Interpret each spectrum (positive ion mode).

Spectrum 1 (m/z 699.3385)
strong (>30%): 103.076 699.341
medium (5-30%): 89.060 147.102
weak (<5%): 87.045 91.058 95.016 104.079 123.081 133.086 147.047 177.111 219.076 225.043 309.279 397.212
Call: Small ions: 89.060 C4H9O2+, 87.045 C4H7O2+. tR 515 s.

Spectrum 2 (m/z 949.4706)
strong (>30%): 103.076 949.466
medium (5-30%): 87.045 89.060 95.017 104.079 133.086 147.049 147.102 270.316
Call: Small ions: 89.060 C4H9O2+, 87.045 C4H7O2+. tR 547 s.

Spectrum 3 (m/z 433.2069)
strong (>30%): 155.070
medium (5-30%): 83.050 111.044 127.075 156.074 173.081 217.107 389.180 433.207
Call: Tentatively 1,4,7,14,17,20-hexaoxacyclohexacosane-8,13,21,26-tetrone, O=C1CCCCC(=O)OCCOCCOC(=O)CCCCC(=O)OCCOCCO1 (C20H32O10, [M+H]+). Likely class: Carboxylic acids and derivatives. Confidence 0.67. tR 511 s.
Ranked candidates for C20H32O10 [M+H]+: 1,4,7,14,17,20-hexaoxacyclohexacosane-8,13,21,26-tetrone, O=C1CCCCC(=O)OCCOCCOC(=O)CCCCC(=O)OCCOCCO1 (0.67); none of these (0.33)
Annotated peaks: 83.050: C5H7O+; 111.044: C6H7O2+; 127.075: C7H11O2+; 217.107: C10H17O5+; 389.180: C18H29O9+ (C2H4O lost); 433.207: C20H33O10+ (precursor)

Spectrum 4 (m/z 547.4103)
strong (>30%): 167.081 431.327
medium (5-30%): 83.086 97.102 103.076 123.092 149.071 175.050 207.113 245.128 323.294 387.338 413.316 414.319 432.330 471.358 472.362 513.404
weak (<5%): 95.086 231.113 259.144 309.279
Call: Ion formula probably C32H55N2O5+. Confidence 0.85. tR 510 s.
Annotated peaks: 83.086: C6H11+; 95.086: C7H11+; 97.102: C7H13+; 103.076: C5H11O2+; 123.092: C7H11N2+; 149.071: C8H9N2O+; 167.081: C8H11N2O2+; 175.050: C9H7N2O2+; 207.113: C11H15N2O2+; 231.113: C13H15N2O2+; 245.128: C14H17N2O2+; 259.144: C15H19N2O2+; 309.279: C20H37O2+; 323.294: C21H39O2+; 387.338: C25H43N2O+ (C7H12O4 lost); 413.316: C26H41N2O2+ (C6H14O3 lost); 431.327: C26H43N2O3+ (C6H12O2 lost); 471.358: C29H47N2O3+ (C3H8O2 lost)

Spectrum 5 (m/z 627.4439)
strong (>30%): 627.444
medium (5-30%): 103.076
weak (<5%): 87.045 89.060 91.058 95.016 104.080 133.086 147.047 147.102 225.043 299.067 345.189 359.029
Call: Ion formula probably C33H64NaO9+. Confidence 0.75. tR 528 s.
Ranked candidates for C33H64O9 [M+Na]+: CCCCCCCCC=CCCCCCCCC(=O)OCCOCCOCCOCCOCCOCCOCCOC (in silico) (0.15); none of these (0.85)
Annotated peaks: 87.045: C4H7O2+; 103.076: C5H11O2+; 147.102: C7H15O3+; 627.444: C33H64NaO9+ (precursor)

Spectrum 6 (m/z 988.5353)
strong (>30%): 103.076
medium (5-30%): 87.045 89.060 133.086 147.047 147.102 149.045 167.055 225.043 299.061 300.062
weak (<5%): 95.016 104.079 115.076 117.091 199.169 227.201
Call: Small ions: 89.060 C4H9O2+, 87.045 C4H7O2+. tR 543 s.

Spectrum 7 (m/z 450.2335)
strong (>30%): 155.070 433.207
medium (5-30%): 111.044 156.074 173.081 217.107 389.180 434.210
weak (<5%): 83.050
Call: Likely 1,4,7,14,17,20-hexaoxacyclohexacosane-8,13,21,26-tetrone, O=C1CCCCC(=O)OCCOCCOC(=O)CCCCC(=O)OCCOCCO1 (C20H32O10, [M+NH4]+). Likely class: Carboxylic acids and derivatives. Confidence 0.74. tR 550 s.
Ranked candidates for C20H32O10 [M+NH4]+: 1,4,7,14,17,20-hexaoxacyclohexacosane-8,13,21,26-tetrone, O=C1CCCCC(=O)OCCOCCOC(=O)CCCCC(=O)OCCOCCO1 (0.74); none of these (0.26)
Annotated peaks: 83.050: C5H7O+; 111.044: C6H7O2+; 217.107: C10H17O5+; 389.180: C18H29O9+ (C2H7NO lost); 433.207: C20H33O10+ (NH3 lost)

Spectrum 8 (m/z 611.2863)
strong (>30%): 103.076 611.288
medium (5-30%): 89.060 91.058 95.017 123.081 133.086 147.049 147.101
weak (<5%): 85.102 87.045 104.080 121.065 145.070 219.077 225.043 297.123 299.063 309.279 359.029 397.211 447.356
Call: Small ions: 89.060 C4H9O2+, 87.045 C4H7O2+, 85.102 C6H13+. tR 526 s.

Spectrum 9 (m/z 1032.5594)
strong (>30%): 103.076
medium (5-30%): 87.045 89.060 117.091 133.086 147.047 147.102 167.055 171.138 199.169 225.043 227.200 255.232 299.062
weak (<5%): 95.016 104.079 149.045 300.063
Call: Small ions: 89.060 C4H9O2+, 87.045 C4H7O2+. tR 543 s.

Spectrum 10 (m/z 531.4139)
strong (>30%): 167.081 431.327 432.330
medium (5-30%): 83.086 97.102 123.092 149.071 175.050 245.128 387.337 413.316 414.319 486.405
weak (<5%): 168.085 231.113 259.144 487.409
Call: C32H55N2O4+; most likely C32H54N2O4 as [M+H]+. No structure assigned. Confidence 0.89. tR 517 s.
Annotated peaks: 83.086: C6H11+; 97.102: C7H13+; 123.092: C7H11N2+; 149.071: C8H9N2O+; 167.081: C8H11N2O2+; 175.050: C9H7N2O2+; 231.113: C13H15N2O2+; 245.128: C14H17N2O2+; 259.144: C15H19N2O2+; 387.337: C25H43N2O+ (C7H12O3 lost); 413.316: C26H41N2O2+ (C6H14O2 lost); 431.327: C26H43N2O3+ (C6H12O lost)

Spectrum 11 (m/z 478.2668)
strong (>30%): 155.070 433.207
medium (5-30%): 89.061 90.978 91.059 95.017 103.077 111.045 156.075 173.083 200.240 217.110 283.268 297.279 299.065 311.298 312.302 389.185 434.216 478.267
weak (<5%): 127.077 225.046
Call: Precursor loses C2H7N to 433.207. Small ions: 89.061 C4H9O2+. tR 544 s.

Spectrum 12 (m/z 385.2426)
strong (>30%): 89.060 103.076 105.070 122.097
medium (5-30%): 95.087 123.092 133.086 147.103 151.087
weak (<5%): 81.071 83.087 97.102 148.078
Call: Tentatively COCCOCCOCCOCCOCCOCCOCCOCCO (C17H36O9, [M+H]+). Likely class: Organooxygen compounds. A better scan would help confirm this. Confidence 0.61. tR 533 s.
Ranked candidates for C17H36O9 [M+H]+: COCCOCCOCCOCCOCCOCCOCCOCCO (0.61); none of these (0.39)
Annotated peaks: 81.071: C6H9+; 83.087: C6H11+; 89.060: C4H9O2+; 95.087: C7H11+; 97.102: C7H13+; 103.076: C5H11O2+; 105.070: C8H9+; 133.086: C6H13O3+; 147.103: C7H15O3+

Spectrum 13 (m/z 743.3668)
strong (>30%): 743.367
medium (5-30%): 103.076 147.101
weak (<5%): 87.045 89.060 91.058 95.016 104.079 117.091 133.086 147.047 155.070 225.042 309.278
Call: Small ions: 89.060 C4H9O2+, 87.045 C4H7O2+. tR 511 s.

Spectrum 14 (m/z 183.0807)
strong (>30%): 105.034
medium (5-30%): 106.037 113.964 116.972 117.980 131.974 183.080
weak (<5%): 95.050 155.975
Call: Likely Benzophenone, O=C(c1ccccc1)c1ccccc1 (C13H10O, [M+H]+). Likely class: Benzene and substituted derivatives. Confidence 0.78. tR 528 s.
Ranked candidates for C13H10O [M+H]+: Benzophenone, O=C(c1ccccc1)c1ccccc1 (0.78); none of these (0.22)
Annotated peaks: 95.050: C6H7O+ (C7H4 lost); 105.034: C7H5O+ benzoyl; 183.080: C13H11O+ (precursor)

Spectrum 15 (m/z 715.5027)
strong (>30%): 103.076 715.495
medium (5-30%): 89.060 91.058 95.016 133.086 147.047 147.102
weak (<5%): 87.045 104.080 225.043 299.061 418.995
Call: Ion formula probably C37H72NaO11+. Confidence 0.59. tR 524 s.
Ranked candidates for C37H72O11 [M+Na]+: CCCCCCCCC=CCCCCCCCC(=O)OCCOCCOCCOCCOCCOCCOCCOCCOCCOC (in silico) (0.15); none of these (0.85)
Annotated peaks: 87.045: C4H7O2+; 103.076: C5H11O2+; 147.102: C7H15O3+; 715.495: C37H72NaO11+ (precursor)

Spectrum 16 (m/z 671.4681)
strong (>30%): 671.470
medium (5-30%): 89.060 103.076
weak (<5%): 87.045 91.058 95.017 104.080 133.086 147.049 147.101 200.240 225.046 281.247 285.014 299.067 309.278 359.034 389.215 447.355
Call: Ion formula probably C35H68NaO10+. Confidence 0.59. tR 524 s.
Ranked candidates for C35H68O10 [M+Na]+: CCCCCCCCC=CCCCCCCCC(=O)OCCOCCOCCOCCOCCOCCOCCOCCOC (in silico) (0.15); none of these (0.85)
Annotated peaks: 87.045: C4H7O2+; 103.076: C5H11O2+; 147.101: C7H15O3+; 671.470: C35H68NaO10+ (precursor)

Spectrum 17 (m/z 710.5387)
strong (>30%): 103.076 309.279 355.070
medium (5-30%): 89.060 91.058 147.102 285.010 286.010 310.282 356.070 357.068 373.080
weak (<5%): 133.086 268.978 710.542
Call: Ion formula probably C37H76NO11+. Confidence 0.74. tR 520 s.
Ranked candidates for C37H72O11 [M+NH4]+: CCCCCCCCC=CCCCCCCCC(=O)OCCOCCOCCOCCOCCOCCOCCOCCOCCOC (in silico) (0.13); none of these (0.87)
Annotated peaks: 103.076: C5H11O2+; 147.102: C7H15O3+; 309.279: C20H37O2+; 710.542: C37H76NO11+ (precursor)

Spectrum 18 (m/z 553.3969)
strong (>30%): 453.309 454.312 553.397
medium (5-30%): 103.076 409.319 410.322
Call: C32H54N2NaO4+; most likely C32H54N2O4 as [M+Na]+. No structure assigned. This ion alone may not settle the call. Confidence 0.82. tR 513 s.
Annotated peaks: 103.076: C5H11O2+; 453.309: C26H42N2NaO3+ (C6H12O lost); 553.397: C32H54N2NaO4+ (precursor)

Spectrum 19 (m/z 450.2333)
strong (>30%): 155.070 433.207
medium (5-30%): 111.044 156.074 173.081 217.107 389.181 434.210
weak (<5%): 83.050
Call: Likely 1,4,7,14,17,20-hexaoxacyclohexacosane-8,13,21,26-tetrone, O=C1CCCCC(=O)OCCOCCOC(=O)CCCCC(=O)OCCOCCO1 (C20H32O10, [M+NH4]+). Likely class: Carboxylic acids and derivatives. Confidence 0.74. tR 515 s.
Ranked candidates for C20H32O10 [M+NH4]+: 1,4,7,14,17,20-hexaoxacyclohexacosane-8,13,21,26-tetrone, O=C1CCCCC(=O)OCCOCCOC(=O)CCCCC(=O)OCCOCCO1 (0.74); none of these (0.26)
Annotated peaks: 83.050: C5H7O+; 111.044: C6H7O2+; 217.107: C10H17O5+; 389.181: C18H29O9+ (C2H7NO lost); 433.207: C20H33O10+ (NH3 lost)

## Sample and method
Organism: Homo sapiens
Acquired on: Q Exactive
Preparation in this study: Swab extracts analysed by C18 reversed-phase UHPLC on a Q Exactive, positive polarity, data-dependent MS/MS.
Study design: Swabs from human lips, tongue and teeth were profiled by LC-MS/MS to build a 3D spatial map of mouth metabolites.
Method: C18 RP-UHPLC, Q Exactive, positive mode
Material: mouth swab
Project: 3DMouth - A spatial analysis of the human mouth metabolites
